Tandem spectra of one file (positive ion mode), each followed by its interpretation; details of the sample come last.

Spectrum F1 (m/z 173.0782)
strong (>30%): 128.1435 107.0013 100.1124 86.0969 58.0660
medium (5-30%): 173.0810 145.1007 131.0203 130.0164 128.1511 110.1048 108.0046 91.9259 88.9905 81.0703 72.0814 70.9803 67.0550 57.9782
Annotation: No annotation. The spectrum may be mixed. Eluted at 0.6 min. Energy setting: 40.

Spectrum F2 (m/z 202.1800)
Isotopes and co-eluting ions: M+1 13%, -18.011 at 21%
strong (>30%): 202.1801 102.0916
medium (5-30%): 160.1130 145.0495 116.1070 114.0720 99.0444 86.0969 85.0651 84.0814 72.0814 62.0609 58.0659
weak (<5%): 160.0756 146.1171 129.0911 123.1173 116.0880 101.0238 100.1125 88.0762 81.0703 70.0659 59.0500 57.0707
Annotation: [M+H]+ of C11H23NO2, probably 4-Hydroxy-1-(2-hydroxyethyl)-2,2,6,6-tetramethylpiperidine, CC1(C)CC(O)CC(C)(C)N1CCO. Estimated probability 0.76. Eluted at 0.6 min. Energy setting: 40.
Fragment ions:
202.1801 C11H24NO2+ precursor
129.0911 C7H13O2+
116.1070 C6H14NO+
102.0916 C5H12NO+
100.1125 C6H14N+
99.0444 C5H7O2+
86.0969 C5H12N+
85.0651 C5H9O+
84.0814 C5H10N+ tetrahydropyridinium (piperidine type)
81.0703 C6H9+
72.0814 C4H10N+
62.0609 C2H8NO+
58.0659 C3H8N+
57.0707 C4H9+
Structure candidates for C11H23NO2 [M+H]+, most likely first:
4-Hydroxy-1-(2-hydroxyethyl)-2,2,6,6-tetramethylpiperidine, CC1(C)CC(O)CC(C)(C)N1CCO: 0.76
not listed: 0.24

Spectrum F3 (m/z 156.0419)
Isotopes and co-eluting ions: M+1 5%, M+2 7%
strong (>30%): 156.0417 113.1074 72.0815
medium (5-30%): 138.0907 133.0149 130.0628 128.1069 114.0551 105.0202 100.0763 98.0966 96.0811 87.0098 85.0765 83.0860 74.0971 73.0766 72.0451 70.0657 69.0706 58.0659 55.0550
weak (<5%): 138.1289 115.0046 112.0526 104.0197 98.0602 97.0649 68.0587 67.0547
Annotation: Losses from the precursor: CO2 to 112.0526, H3PO4 to 58.0659. Low-mass fragments fit 72.0815 C4H10N+, 72.0451 C3H6NO+, 58.0659 C3H8N+. Eluted at 0.6 min. Energy setting: 40.

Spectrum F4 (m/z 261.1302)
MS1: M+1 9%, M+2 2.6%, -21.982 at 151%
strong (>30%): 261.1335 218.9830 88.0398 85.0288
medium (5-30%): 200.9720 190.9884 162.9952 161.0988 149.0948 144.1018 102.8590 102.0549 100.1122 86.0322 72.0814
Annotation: The ion is C10H22NaO6+. This ion alone may not settle the call. Eluted at 0.6 min. Energy setting: 40.

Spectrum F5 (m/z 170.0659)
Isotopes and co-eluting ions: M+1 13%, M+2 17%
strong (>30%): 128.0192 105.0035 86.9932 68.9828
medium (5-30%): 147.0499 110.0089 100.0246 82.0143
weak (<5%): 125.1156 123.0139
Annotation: Likely magnesium adduct ion: MgC6H12NO3+. Estimated probability 0.86. Eluted at 0.6 min. Energy setting: 40.

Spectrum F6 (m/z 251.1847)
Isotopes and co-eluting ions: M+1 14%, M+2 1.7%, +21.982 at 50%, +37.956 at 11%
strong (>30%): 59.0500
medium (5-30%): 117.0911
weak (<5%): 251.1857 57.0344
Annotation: Tentatively Tetrapropylene glycol, CC(O)COC(C)COC(C)COC(C)CO (C12H26O5, [M+H]+). Estimated probability 0.54. Eluted at 0.6 min. Energy setting: 40.
Fragment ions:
251.1857 C12H27O5+ precursor
117.0911 C6H13O2+
59.0500 C3H7O+
57.0344 C3H5O+
Structure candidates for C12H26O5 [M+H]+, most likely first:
Tetrapropylene glycol, CC(O)COC(C)COC(C)COC(C)CO: 0.54
CC(O)COCC(C)OC(C)COCC(C)O: 0.07
1-[2-[2-(2-hydroxypropoxy)propoxy]propoxy]propan-2-ol, CC(O)COCC(C)OCC(C)OCC(C)O: 0.06
3-[3-[3-(3-hydroxypropoxy)propoxy]propoxy]propan-1-ol, OCCCOCCCOCCCOCCCO: 0.04
not listed: 0.29

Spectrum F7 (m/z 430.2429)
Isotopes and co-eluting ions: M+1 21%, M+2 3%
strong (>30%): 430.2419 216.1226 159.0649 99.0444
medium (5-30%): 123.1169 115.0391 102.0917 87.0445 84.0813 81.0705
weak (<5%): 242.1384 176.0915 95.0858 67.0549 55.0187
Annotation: [M+H]+ of C21H35NO8, probably COC(=O)CCC(=O)OCCN1C(C)(C)CC(OC(=O)CCC(=O)OC)CC1(C)C. Class: Carboxylic acids and derivatives. Estimated probability 0.76. Eluted at 0.6 min. Energy setting: 40.
Fragment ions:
430.2419 C21H36NO8+ precursor
216.1226 C10H18NO4+
176.0915 C7H14NO4+
159.0649 C7H11O4+
123.1169 C9H15+
115.0391 C5H7O3+
102.0917 C5H12NO+
99.0444 C5H7O2+
95.0858 C7H11+
87.0445 C4H7O2+
84.0813 C5H10N+ tetrahydropyridinium (piperidine type)
81.0705 C6H9+
55.0187 C3H3O+
Structure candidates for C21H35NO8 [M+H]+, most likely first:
COC(=O)CCC(=O)OCCN1C(C)(C)CC(OC(=O)CCC(=O)OC)CC1(C)C: 0.76
not listed: 0.24

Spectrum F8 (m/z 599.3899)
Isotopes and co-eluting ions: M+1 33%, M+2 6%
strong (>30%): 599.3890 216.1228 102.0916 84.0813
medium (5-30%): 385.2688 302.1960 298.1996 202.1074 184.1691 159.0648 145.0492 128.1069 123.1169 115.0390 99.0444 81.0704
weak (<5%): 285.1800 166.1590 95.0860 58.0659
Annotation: Low-mass fragments fit 123.1169 C9H15+, 115.0390 C5H7O3+, 84.0813 C5H10N+, 81.0704 C6H9+. Commonly read as 84.0813 (lysine or pipecolate immonium), though other structures fit. Candidate ion formulas, none certain: C31H55N2O9+ (score 0.35, explains 92%). Eluted at 0.6 min. Energy setting: 40.

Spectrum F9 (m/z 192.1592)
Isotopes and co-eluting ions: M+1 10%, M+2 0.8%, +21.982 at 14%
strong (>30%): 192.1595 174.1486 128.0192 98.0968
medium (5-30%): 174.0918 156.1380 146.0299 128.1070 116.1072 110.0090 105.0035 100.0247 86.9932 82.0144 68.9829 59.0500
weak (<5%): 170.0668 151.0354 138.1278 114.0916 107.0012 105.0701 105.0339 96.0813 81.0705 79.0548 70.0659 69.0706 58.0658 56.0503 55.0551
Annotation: The ion is C9H22NO3+. Estimated probability 1.00. Eluted at 0.6 min. Energy setting: 40.
Fragment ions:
192.1595 C9H22NO3+ precursor
174.1486 C9H20NO2+
156.1380 C9H18NO+
138.1278 C9H16N+
128.1070 C7H14NO+
116.1072 C6H14NO+
114.0916 C6H12NO+
98.0968 C6H12N+
96.0813 C6H10N+
81.0705 C6H9+
70.0659 C4H8N+
69.0706 C5H9+
59.0500 C3H7O+
56.0503 C3H6N+

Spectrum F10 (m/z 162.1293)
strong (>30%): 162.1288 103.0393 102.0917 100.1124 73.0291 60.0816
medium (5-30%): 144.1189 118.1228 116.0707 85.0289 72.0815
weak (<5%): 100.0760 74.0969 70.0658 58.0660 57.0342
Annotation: Low-mass fragments fit 70.0658 C4H8N+. The spectrum may be mixed. Eluted at 0.6 min. Energy setting: 40.

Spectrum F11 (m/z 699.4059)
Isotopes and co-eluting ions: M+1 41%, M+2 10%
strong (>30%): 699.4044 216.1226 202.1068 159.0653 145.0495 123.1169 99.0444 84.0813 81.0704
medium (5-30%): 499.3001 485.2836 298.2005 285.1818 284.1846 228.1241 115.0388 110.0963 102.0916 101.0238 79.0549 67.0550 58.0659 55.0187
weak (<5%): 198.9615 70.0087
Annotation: Low-mass fragments fit 123.1169 C9H15+, 115.0388 C5H7O3+, 110.0963 C7H12N+, 101.0238 C4H5O3+, 84.0813 C5H10N+, 81.0704 C6H9+, 79.0549 C6H7+, 67.0550 C5H7+, 58.0659 C3H8N+, 55.0187 C3H3O+. Commonly read as 84.0813 (lysine or pipecolate immonium), though other structures fit. Eluted at 0.6 min. Energy setting: 40.

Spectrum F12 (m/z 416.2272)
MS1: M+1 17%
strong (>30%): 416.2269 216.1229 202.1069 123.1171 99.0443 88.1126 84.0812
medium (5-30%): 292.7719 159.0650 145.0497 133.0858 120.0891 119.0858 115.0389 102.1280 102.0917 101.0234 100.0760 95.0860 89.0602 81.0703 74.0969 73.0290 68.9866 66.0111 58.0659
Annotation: Ion C20H34NO8+, likely [M+H]+ of C20H33NO8; structure open. This scan alone may not settle the call. Estimated probability 0.91. Eluted at 0.6 min. Energy setting: 40.
Fragment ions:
416.2269 C20H34NO8+ precursor
216.1229 C10H18NO4+
202.1069 C9H16NO4+
159.0650 C7H11O4+
145.0497 C6H9O4+
133.0858 C6H13O3+
123.1171 C9H15+
119.0858 C9H11+
115.0389 C5H7O3+
102.1280 C6H16N+
102.0917 C5H12NO+
101.0234 C4H5O3+
100.0760 C5H10NO+
99.0443 C5H7O2+
95.0860 C7H11+
89.0602 C4H9O2+
88.1126 C5H14N+
84.0812 C5H10N+
81.0703 C6H9+
74.0969 C4H12N+
73.0290 C3H5O2+
58.0659 C3H8N+
Structure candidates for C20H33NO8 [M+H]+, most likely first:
COC(=O)CCC(=O)OCCN1C(C)(C)CC(OC(=O)CCC(=O)O)CC1(C)C (in silico): 0.17
not listed: 0.83

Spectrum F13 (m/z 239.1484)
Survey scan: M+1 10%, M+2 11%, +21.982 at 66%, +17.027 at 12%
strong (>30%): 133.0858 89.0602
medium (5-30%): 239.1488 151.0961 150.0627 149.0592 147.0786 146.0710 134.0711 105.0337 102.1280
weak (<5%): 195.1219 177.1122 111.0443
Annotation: Tentatively pentaethylene glycol, OCCOCCOCCOCCOCCO or a related isomer (C10H22O6, [M+H]+). Estimated probability 0.58. Eluted at 0.6 min. Energy setting: 40.
Fragment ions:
239.1488 C10H23O6+ precursor
177.1122 C8H17O4+
151.0961 C6H15O4+
133.0858 C6H13O3+
111.0443 C6H7O2+
105.0337 C7H5O+
89.0602 C4H9O2+
Structure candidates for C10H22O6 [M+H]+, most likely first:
pentaethylene glycol, OCCOCCOCCOCCOCCO: 0.45
not listed: 0.55

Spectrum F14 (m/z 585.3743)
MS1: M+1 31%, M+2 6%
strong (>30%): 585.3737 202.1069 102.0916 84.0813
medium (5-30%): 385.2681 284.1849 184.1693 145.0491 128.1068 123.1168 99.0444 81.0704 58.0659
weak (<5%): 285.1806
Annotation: Best ion formula, uncertain: C30H53N2O9+. Estimated probability 0.69. Eluted at 0.6 min. Energy setting: 40.
Fragment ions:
585.3737 C30H53N2O9+ precursor
284.1849 C15H26NO4+
202.1069 C9H16NO4+
184.1693 C11H22NO+
145.0491 C6H9O4+
128.1068 C7H14NO+
123.1168 C9H15+
102.0916 C5H12NO+
99.0444 C5H7O2+
84.0813 C5H10N+
81.0704 C6H9+
58.0659 C3H8N+
Structure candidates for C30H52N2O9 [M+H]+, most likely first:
CC1(C)CC(OC(=O)CCC(=O)OC2CC(C)(C)N(CCOC(=O)CCC(=O)O)C(C)(C)C2)CC(C)(C)N1CCO (in silico): 0.10
not listed: 0.90

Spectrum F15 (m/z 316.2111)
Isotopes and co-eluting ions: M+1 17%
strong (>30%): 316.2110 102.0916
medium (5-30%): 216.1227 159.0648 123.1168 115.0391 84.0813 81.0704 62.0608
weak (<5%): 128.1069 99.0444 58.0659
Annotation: Ion C16H30NO5+, likely [M+H]+ of C16H29NO5; structure open. Estimated probability 0.88. Eluted at 0.6 min. Energy setting: 40.
Fragment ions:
316.2110 C16H30NO5+ precursor
216.1227 C10H18NO4+
159.0648 C7H11O4+
123.1168 C9H15+
115.0391 C5H7O3+
102.0916 C5H12NO+
84.0813 C5H10N+
81.0704 C6H9+
62.0608 C2H8NO+
58.0659 C3H8N+
Structure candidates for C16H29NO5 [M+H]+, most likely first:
COC(=O)CCC(=O)OCCN1C(C)(C)CC(O)CC1(C)C: 0.11
CC1(C)CC(OC(=O)CCCC(=O)O)CC(C)(C)N1CCO (in silico): 0.03
COC(=O)CCC(=O)OC1CC(C)(C)N(CCO)C(C)(C)C1 (in silico): 0.03
not listed: 0.83

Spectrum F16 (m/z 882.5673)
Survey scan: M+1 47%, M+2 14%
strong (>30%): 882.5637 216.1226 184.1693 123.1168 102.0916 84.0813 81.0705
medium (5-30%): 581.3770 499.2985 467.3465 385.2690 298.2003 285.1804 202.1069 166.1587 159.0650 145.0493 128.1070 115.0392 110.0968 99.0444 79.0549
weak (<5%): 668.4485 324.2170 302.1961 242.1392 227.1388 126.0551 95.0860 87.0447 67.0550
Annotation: Low-mass fragments fit 123.1168 C9H15+, 115.0392 C5H7O3+, 110.0968 C7H12N+, 84.0813 C5H10N+, 81.0705 C6H9+, 79.0549 C6H7+. Commonly read as 84.0813 (lysine or pipecolate immonium), though other structures fit. Eluted at 0.6 min. Energy setting: 40.

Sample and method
Organism or sample type: Mus musculus
Acquired on: Thermo Q Exactive Plus Orbitrap
Material: heart
Genotype: Fgf21 floxed control (wild type)
Method: positive ion mode, reversed phase C18
Treatment: transverse aortic constriction
Time: 3 days post-surgery
Sample metadata: chromatography: Reversed phase; ACQUITY UPLC CSH C18 (100 x 2.1mm,1.7um)
Title: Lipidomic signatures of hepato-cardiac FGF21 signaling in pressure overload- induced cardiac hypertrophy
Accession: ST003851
